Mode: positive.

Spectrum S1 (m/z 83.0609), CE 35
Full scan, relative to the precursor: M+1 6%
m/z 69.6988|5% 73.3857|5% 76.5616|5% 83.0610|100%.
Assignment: Composition C4H7N2+; not identified further. Possibly formed in the source. Eluted at 24.7 min.

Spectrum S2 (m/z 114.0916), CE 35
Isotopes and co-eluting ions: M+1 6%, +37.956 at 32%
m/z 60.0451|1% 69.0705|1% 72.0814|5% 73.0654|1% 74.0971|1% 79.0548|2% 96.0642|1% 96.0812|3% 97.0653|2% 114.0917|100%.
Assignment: [M+H]+ of C6H11NO; best candidate, uncertain: Caprolactam, OC1=NCCCCC1. Estimated probability 0.67. Eluted at 24.8 min.
Ranked candidates for C6H11NO [M+H]+: 0.67 Caprolactam, OC1=NCCCCC1; 0.33 something else
Annotated peaks: 114.0917 precursor; 97.0653 C6H9O+ (loss of NH3); 96.0812 C6H10N+ (loss of H2O); 79.0548 C6H7+ (loss of H2O + NH3); 73.0654 C4H9O+ (loss of C2H3N); 72.0814 C4H10N+ (loss of C2H2O); 69.0705 C5H9+ (loss of CH3NO); 60.0451 C2H6NO+ (loss of C4H6)

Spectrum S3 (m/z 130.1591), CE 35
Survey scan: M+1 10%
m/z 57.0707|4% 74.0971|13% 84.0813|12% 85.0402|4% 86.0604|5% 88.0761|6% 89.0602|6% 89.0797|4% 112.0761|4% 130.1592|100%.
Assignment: Tentative composition C8H20N+. Eluted at 24.8 min.

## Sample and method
Sample metadata: blank injection
